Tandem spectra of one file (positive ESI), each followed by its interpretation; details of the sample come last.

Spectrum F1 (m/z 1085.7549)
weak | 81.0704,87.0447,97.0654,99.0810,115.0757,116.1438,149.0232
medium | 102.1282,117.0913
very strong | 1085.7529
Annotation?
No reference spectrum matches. Formula: undetermined. Small ions: 117.0913 C6H13O2+, 102.1282 C6H16N+, 87.0447 C4H7O2+. RT 5240 s.

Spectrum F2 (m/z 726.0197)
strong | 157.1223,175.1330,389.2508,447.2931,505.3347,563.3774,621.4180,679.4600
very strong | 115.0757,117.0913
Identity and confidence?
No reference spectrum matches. Formula: undetermined. Small ions: 117.0913 C6H13O2+, 115.0757 C6H11O2+. RT 5237 s.

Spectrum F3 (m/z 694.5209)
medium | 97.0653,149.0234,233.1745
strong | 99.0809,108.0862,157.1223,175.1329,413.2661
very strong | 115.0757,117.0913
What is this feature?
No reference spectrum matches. Formula: undetermined. Small ions: 117.0913 C6H13O2+, 115.0757 C6H11O2+, 99.0809 C6H11O+. RT 5218 s.

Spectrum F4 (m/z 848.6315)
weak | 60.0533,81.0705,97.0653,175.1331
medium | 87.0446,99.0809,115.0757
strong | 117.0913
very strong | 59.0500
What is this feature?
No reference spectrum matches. Formula: undetermined. Small ions: 117.0913 C6H13O2+, 87.0446 C4H7O2+, 59.0500 C3H7O+. RT 5242 s.

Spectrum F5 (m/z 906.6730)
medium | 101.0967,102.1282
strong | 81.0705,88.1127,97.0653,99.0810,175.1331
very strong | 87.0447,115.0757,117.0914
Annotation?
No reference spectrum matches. Formula: undetermined. Small ions: 117.0914 C6H13O2+, 115.0757 C6H11O2+, 87.0447 C4H7O2+. RT 5257 s.

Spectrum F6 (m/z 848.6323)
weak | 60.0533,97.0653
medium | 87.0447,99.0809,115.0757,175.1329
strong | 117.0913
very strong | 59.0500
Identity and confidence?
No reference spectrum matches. Formula: undetermined. Small ions: 117.0913 C6H13O2+, 115.0757 C6H11O2+, 59.0500 C3H7O+. RT 5268 s.

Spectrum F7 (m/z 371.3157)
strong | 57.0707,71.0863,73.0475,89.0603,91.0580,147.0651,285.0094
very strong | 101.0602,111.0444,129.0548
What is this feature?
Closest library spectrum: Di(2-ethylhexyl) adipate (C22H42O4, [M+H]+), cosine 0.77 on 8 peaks; too weak to name it. Formula: undetermined. Small ions: 129.0548 C6H9O3+, 111.0444 C6H7O2+, 101.0602 C5H9O2+. RT 5256 s.

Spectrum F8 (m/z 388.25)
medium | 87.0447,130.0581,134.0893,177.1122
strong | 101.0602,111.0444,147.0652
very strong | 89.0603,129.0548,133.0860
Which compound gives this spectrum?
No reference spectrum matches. Formula: undetermined. Small ions: 129.0548 C6H9O3+, 111.0444 C6H7O2+, 89.0603 C4H9O2+. Commonly read as 89.0603 (polyethylene glycol unit), though other structures fit. RT 5219 s.

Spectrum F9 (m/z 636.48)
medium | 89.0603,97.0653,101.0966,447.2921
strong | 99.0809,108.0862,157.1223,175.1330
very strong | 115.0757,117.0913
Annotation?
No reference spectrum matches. Formula: undetermined. Small ions: 117.0913 C6H13O2+, 115.0757 C6H11O2+, 99.0809 C6H11O+. RT 5256 s.

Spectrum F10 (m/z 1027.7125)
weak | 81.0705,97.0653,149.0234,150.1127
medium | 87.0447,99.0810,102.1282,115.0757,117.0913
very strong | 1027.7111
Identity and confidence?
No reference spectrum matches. Formula: undetermined. Small ions: 117.0913 C6H13O2+, 102.1282 C6H16N+, 87.0447 C4H7O2+. RT 5216 s.

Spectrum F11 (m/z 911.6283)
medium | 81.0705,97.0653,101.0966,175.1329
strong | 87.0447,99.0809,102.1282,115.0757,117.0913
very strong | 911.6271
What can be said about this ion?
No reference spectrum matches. Formula: undetermined. Small ions: 117.0913 C6H13O2+, 102.1282 C6H16N+, 87.0447 C4H7O2+. RT 5240 s.

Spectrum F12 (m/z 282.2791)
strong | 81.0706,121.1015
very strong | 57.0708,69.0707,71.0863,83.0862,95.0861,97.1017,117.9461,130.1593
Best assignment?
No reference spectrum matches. Formula: undetermined. Small ions: 130.1593 C8H20N+, 83.0862 C6H11+, 69.0707 C5H9+. RT 5227 s.

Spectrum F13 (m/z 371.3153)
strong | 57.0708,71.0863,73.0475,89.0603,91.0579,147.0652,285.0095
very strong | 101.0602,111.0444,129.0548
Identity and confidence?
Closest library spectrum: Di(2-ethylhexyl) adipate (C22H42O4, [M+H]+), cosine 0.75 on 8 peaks; too weak to name it. Formula: undetermined. Small ions: 129.0548 C6H9O3+, 111.0444 C6H7O2+, 101.0602 C5H9O2+. RT 5234 s.

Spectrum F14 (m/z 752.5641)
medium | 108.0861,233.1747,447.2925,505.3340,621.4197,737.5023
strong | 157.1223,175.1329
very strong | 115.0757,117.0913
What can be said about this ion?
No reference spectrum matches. Formula: undetermined. Small ions: 117.0913 C6H13O2+, 115.0757 C6H11O2+. RT 5268 s.

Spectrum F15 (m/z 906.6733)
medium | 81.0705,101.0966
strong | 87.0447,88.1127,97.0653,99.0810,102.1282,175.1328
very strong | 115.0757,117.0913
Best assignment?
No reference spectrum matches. Formula: undetermined. Small ions: 117.0913 C6H13O2+, 115.0757 C6H11O2+, 87.0447 C4H7O2+. RT 5272 s.

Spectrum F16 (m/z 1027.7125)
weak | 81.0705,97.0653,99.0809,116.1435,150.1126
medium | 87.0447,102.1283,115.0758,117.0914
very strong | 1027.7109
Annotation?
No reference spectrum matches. Formula: undetermined. Small ions: 117.0914 C6H13O2+, 102.1283 C6H16N+, 87.0447 C4H7O2+. RT 5229 s.

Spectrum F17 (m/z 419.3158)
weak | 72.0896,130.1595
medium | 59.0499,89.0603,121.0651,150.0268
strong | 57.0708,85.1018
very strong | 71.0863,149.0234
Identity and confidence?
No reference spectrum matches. Formula: undetermined. Small ions: 121.0651 C8H9O+, 85.1018 C6H13+, 71.0863 C5H11+. RT 5258 s.

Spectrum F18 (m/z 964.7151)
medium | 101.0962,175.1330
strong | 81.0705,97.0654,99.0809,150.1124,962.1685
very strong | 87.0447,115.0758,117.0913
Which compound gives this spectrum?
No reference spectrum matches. Formula: undetermined. Small ions: 117.0913 C6H13O2+, 115.0758 C6H11O2+, 87.0447 C4H7O2+. RT 5230 s.

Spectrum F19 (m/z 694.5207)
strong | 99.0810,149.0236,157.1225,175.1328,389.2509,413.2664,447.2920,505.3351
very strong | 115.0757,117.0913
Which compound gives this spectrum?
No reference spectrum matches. Formula: undetermined. Small ions: 117.0913 C6H13O2+, 115.0757 C6H11O2+, 99.0810 C6H11O+. RT 5253 s.

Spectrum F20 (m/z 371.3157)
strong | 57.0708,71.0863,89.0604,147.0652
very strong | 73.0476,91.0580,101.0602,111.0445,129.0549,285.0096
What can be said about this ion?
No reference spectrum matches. Formula: undetermined. Small ions: 129.0549 C6H9O3+, 111.0445 C6H7O2+, 101.0602 C5H9O2+. RT 5223 s.

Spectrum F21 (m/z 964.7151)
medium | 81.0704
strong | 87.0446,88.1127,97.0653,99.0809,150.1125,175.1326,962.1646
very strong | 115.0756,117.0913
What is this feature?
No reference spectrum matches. Formula: undetermined. Small ions: 117.0913 C6H13O2+, 115.0756 C6H11O2+, 87.0446 C4H7O2+. RT 5262 s.

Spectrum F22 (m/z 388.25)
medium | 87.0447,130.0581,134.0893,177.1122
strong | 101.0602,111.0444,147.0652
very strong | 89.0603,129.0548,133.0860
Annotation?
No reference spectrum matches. Formula: undetermined. Small ions: 129.0548 C6H9O3+, 111.0444 C6H7O2+, 89.0603 C4H9O2+. Commonly read as 89.0603 (polyethylene glycol unit), though other structures fit. RT 5242 s.

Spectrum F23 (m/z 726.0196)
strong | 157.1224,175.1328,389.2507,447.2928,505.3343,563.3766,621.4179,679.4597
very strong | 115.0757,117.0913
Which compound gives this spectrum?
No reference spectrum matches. Formula: undetermined. Small ions: 117.0913 C6H13O2+, 115.0757 C6H11O2+. RT 5262 s.

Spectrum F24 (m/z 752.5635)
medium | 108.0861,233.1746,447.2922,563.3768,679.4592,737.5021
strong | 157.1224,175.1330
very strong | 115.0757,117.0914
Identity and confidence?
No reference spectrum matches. Formula: undetermined. Small ions: 117.0914 C6H13O2+, 115.0757 C6H11O2+. RT 5225 s.

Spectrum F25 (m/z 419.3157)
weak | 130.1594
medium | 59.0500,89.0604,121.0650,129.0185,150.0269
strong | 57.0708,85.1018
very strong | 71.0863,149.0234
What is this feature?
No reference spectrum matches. Formula: undetermined. Small ions: 89.0604 C4H9O2+, 85.1018 C6H13+, 71.0863 C5H11+. RT 5247 s.

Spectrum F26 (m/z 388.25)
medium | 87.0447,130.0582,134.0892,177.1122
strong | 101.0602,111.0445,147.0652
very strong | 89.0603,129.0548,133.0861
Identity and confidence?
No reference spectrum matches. Formula: undetermined. Small ions: 129.0548 C6H9O3+, 111.0445 C6H7O2+, 89.0603 C4H9O2+. Commonly read as 89.0603 (polyethylene glycol unit), though other structures fit. RT 5252 s.

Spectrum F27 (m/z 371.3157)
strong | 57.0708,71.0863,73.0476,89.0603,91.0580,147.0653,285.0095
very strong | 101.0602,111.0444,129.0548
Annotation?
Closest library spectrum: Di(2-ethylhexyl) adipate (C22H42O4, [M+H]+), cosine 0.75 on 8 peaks; too weak to name it. Formula: undetermined. Small ions: 129.0548 C6H9O3+, 111.0444 C6H7O2+, 101.0602 C5H9O2+. RT 5266 s.

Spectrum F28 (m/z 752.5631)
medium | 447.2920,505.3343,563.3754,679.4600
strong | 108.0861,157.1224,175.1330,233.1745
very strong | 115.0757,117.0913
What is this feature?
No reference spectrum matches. Formula: undetermined. Small ions: 117.0913 C6H13O2+, 115.0757 C6H11O2+. RT 5247 s.

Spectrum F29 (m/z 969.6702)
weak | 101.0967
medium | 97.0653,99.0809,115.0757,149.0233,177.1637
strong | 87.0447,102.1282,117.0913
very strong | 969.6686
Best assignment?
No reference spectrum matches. Formula: undetermined. Small ions: 117.0913 C6H13O2+, 102.1282 C6H16N+, 87.0447 C4H7O2+. RT 5240 s.

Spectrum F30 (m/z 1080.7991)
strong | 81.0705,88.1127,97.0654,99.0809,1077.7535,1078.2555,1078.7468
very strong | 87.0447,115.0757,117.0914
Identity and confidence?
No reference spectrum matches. Formula: undetermined. Small ions: 117.0914 C6H13O2+, 115.0757 C6H11O2+, 87.0447 C4H7O2+. RT 5260 s.

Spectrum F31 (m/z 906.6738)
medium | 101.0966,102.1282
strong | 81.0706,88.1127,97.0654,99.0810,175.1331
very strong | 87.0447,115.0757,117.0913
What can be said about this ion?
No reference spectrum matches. Formula: undetermined. Small ions: 117.0913 C6H13O2+, 115.0757 C6H11O2+, 87.0447 C4H7O2+. RT 5229 s.

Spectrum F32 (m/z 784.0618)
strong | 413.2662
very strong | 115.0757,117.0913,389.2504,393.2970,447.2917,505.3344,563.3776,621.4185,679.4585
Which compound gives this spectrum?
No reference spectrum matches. Formula: undetermined. Small ions: 117.0913 C6H13O2+, 115.0757 C6H11O2+. RT 5261 s.

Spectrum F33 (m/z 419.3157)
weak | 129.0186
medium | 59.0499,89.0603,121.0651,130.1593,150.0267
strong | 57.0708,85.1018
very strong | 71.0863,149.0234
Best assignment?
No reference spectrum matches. Formula: undetermined. Small ions: 121.0651 C8H9O+, 85.1018 C6H13+, 71.0863 C5H11+. RT 5226 s.

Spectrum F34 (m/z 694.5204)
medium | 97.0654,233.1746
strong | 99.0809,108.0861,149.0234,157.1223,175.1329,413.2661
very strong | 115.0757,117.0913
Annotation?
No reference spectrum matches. Formula: undetermined. Small ions: 117.0913 C6H13O2+, 115.0757 C6H11O2+, 99.0809 C6H11O+. RT 5241 s.

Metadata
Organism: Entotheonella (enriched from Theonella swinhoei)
MS platform: Q Exactive
Study design: Extracts of the marine sponge Theonella swinhoei (yellow chemotype) were compared with extracts of Entotheonella-enriched cell fractions obtained by differential centrifugation. The aim was to show which sponge natural products are associated with the Entotheonella symbiont.
Project: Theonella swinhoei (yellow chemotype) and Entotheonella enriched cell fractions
